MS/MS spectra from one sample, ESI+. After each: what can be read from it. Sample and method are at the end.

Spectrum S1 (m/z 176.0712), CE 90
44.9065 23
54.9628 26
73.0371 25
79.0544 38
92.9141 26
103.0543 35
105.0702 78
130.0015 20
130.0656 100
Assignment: Ion C10H10NO2+, likely [M+H]+ of C10H9NO2; structure open.
Assigned peaks: 79.0544 C6H7+ (C4H3NO2 lost); 103.0543 C8H7+ (C2H3NO2 lost); 105.0702 C8H9+ (C2HNO2 lost); 130.0656 C9H8N+ (CH2O2 lost)

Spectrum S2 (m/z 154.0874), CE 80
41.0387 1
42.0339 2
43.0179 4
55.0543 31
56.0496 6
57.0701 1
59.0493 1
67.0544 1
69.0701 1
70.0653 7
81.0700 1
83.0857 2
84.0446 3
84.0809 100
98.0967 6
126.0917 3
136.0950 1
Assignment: Ion formula C8H12NO2+; adduct and structure open.
Assigned peaks: 43.0179 C2H3O+ (C6H9NO lost); 55.0543 C4H7+ (C4H5NO2 lost); 56.0496 C3H6N+ (C5H6O2 lost); 70.0653 C4H8N+ (C4H4O2 lost); 84.0809 C5H10N+ (C3H2O2 lost); 98.0967 C6H12N+ (C2O2 lost)
Possible structures for C8H13NO3 [M+H-H2O]+ (probability): 1-acetylpiperidine-2-carboxylic acid, CC(=O)N1CCCCC1C(=O)O: 0.21; something else: 0.79

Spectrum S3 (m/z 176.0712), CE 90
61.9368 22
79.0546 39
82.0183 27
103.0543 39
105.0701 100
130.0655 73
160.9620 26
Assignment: Ion C10H10NO2+, likely [M+H]+ of C10H9NO2; structure open.
Assigned peaks: 79.0546 C6H7+ (C4H3NO2 lost); 103.0543 C8H7+ (C2H3NO2 lost); 105.0701 C8H9+ (C2HNO2 lost); 130.0655 C9H8N+ (CH2O2 lost)

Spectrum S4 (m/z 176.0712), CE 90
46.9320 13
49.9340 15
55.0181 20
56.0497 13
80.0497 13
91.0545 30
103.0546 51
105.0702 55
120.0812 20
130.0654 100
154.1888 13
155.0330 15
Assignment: Ion C10H10NO2+, likely [M+H]+ of C10H9NO2; structure open.
Assigned peaks: 55.0181 C3H3O+ (C7H7NO lost); 56.0497 C3H6N+ (C7H4O2 lost); 80.0497 C5H6N+ (C5H4O2 lost); 91.0545 C7H7+ (C3H3NO2 lost); 103.0546 C8H7+ (C2H3NO2 lost); 105.0702 C8H9+ (C2HNO2 lost); 120.0812 C8H10N+ (C2O2 lost); 130.0654 C9H8N+ (CH2O2 lost)

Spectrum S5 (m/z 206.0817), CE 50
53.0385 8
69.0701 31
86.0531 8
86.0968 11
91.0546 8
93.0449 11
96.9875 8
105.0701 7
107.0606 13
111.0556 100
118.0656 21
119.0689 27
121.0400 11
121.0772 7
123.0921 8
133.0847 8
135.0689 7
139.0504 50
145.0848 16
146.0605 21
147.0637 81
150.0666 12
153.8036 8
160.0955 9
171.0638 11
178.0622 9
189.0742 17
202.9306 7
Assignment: Tentative composition C11H12NO3+. This scan alone may not settle the call. Some main peaks are unassigned, so the spectrum may be mixed.

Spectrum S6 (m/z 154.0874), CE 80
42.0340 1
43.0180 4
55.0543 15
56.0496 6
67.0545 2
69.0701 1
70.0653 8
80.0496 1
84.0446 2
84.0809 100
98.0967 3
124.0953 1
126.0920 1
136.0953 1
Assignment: Ion formula C8H12NO2+; adduct and structure open.
Assigned peaks: 55.0543 C4H7+ (C4H5NO2 lost); 56.0496 C3H6N+ (C5H6O2 lost); 70.0653 C4H8N+ (C4H4O2 lost); 84.0809 C5H10N+ (C3H2O2 lost)
Possible structures for C8H13NO3 [M+H-H2O]+ (probability): 1-acetylpiperidine-2-carboxylic acid, CC(=O)N1CCCCC1C(=O)O: 0.21; something else: 0.79

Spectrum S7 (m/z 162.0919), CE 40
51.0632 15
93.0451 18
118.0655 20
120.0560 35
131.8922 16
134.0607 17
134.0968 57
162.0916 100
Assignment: Ion C10H12NO+, likely [M+H]+ of C10H11NO; structure open.
Assigned peaks: 118.0655 C8H8N+ (C2H4O lost); 134.0607 C8H8NO+ (C2H4 lost); 134.0968 C9H12N+ (CO lost); 162.0916 C10H12NO+ precursor
Possible structures for C10H11NO [M+H]+ (probability): 7-ethyl-1,2-dihydroindol-3-one, CCc1cccc2c1NCC2=O: 0.05; 3-methyl-2,3-dihydro-1H-indole-4-carbaldehyde, CC1CNc2cccc(C=O)c21: 0.04; 3-methyl-2,3-dihydro-1H-indole-6-carbaldehyde, CC1CNc2cc(C=O)ccc21: 0.04; Boschniakine, CC1CCc2c(C=O)cncc21: 0.03; something else: 0.84

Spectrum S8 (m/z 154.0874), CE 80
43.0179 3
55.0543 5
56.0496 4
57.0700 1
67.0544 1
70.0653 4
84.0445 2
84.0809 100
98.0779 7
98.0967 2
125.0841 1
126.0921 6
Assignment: Ion formula C8H12NO2+; adduct and structure open.
Assigned peaks: 55.0543 C4H7+ (C4H5NO2 lost); 56.0496 C3H6N+ (C5H6O2 lost); 84.0809 C5H10N+ (C3H2O2 lost); 126.0921 C7H12NO+ (CO lost)
Possible structures for C8H13NO3 [M+H-H2O]+ (probability): 1-acetylpiperidine-2-carboxylic acid, CC(=O)N1CCCCC1C(=O)O: 0.21; something else: 0.79

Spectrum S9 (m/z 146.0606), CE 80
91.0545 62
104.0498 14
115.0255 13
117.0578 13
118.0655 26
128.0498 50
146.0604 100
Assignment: Tentative composition C9H8NO+.
Assigned peaks: 91.0545 C7H7+ (C2HNO lost); 104.0498 C7H6N+ (C2H2O lost); 117.0578 C8H7N+•; 118.0655 C8H8N+ (CO lost); 128.0498 C9H6N+ (H2O lost); 146.0604 C9H8NO+ precursor

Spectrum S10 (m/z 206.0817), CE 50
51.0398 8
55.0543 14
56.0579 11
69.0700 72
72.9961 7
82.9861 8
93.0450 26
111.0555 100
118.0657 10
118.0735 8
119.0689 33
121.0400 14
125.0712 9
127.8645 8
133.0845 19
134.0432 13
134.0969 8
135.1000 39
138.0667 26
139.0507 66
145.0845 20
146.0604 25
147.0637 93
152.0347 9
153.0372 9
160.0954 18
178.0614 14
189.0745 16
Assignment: Tentative composition C11H12NO3+. This scan alone may not settle the call. Some main peaks are unassigned, so the spectrum may be mixed.

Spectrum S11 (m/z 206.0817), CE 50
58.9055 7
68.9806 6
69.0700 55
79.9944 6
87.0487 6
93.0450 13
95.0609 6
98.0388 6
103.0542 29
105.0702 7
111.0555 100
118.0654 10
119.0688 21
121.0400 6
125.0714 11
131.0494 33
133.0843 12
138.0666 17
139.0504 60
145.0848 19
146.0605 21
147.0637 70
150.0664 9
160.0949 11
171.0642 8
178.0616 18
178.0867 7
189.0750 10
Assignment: Tentative composition C11H12NO3+. This scan alone may not settle the call. Some main peaks are unassigned, so the spectrum may be mixed.

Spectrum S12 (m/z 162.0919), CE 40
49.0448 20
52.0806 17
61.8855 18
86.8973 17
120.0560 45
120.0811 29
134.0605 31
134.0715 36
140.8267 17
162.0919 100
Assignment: Tentative composition C10H12NO+. This scan alone may not settle the call.

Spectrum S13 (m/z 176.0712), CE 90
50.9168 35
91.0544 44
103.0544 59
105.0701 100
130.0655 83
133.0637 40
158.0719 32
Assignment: Ion C10H10NO2+, likely [M+H]+ of C10H9NO2; structure open.
Assigned peaks: 91.0544 C7H7+ (C3H3NO2 lost); 103.0544 C8H7+ (C2H3NO2 lost); 105.0701 C8H9+ (C2HNO2 lost); 130.0655 C9H8N+ (CH2O2 lost)
Possible structures for C10H9NO2 [M+H]+ (probability): Indole-3-acetic acid, O=C(O)Cc1c[nH]c2ccccc12: 0.15; something else: 0.85

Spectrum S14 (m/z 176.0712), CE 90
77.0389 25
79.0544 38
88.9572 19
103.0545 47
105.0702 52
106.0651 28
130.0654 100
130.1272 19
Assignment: Ion C10H10NO2+, likely [M+H]+ of C10H9NO2; structure open.
Assigned peaks: 77.0389 C6H5+ (C4H5NO2 lost); 79.0544 C6H7+ (C4H3NO2 lost); 103.0545 C8H7+ (C2H3NO2 lost); 105.0702 C8H9+ (C2HNO2 lost); 106.0651 C7H8N+ (C3H2O2 lost); 130.0654 C9H8N+ (CH2O2 lost)

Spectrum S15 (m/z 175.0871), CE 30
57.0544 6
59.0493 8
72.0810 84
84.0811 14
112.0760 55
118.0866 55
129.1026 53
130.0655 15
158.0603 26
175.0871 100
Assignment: Tentative composition C10H11N2O+. This scan alone may not settle the call.

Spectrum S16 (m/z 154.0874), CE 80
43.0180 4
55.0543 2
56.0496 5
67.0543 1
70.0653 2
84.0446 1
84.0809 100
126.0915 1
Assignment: Ion formula C8H12NO2+; adduct and structure open.
Assigned peaks: 43.0180 C2H3O+ (C6H9NO lost); 56.0496 C3H6N+ (C5H6O2 lost); 84.0809 C5H10N+ (C3H2O2 lost)
Possible structures for C8H13NO3 [M+H-H2O]+ (probability): 1-acetylpiperidine-2-carboxylic acid, CC(=O)N1CCCCC1C(=O)O: 0.21; something else: 0.79

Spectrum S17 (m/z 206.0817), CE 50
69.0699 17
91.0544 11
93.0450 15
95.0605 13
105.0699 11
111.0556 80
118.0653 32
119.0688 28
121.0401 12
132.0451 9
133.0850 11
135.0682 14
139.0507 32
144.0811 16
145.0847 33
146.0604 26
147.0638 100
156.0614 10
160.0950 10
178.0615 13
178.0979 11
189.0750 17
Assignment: Tentative composition C11H12NO3+. This scan alone may not settle the call. Some main peaks are unassigned, so the spectrum may be mixed.

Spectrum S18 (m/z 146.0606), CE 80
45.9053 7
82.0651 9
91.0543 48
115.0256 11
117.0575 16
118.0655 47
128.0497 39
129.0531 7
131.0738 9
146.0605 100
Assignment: Tentative composition C9H8NO+. Possibly formed in the source.
Assigned peaks: 91.0543 C7H7+ (C2HNO lost); 117.0575 C8H7N+•; 118.0655 C8H8N+ (CO lost); 128.0497 C9H6N+ (H2O lost); 146.0605 C9H8NO+ precursor

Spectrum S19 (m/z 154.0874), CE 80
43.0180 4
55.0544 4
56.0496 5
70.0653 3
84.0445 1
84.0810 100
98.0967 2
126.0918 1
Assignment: Ion formula C8H12NO2+; adduct and structure open.
Assigned peaks: 43.0180 C2H3O+ (C6H9NO lost); 55.0544 C4H7+ (C4H5NO2 lost); 56.0496 C3H6N+ (C5H6O2 lost); 84.0810 C5H10N+ (C3H2O2 lost)
Possible structures for C8H13NO3 [M+H-H2O]+ (probability): 1-acetylpiperidine-2-carboxylic acid, CC(=O)N1CCCCC1C(=O)O: 0.21; something else: 0.79

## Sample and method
Organism: Bacteroides uniformis
MS platform: Thermo Orbitrap Exploris 480
Study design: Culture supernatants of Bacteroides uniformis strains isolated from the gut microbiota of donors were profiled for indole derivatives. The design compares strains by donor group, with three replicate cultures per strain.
Material: culture supernatant
Medium: tryptic soy broth
Strain: strain A6
This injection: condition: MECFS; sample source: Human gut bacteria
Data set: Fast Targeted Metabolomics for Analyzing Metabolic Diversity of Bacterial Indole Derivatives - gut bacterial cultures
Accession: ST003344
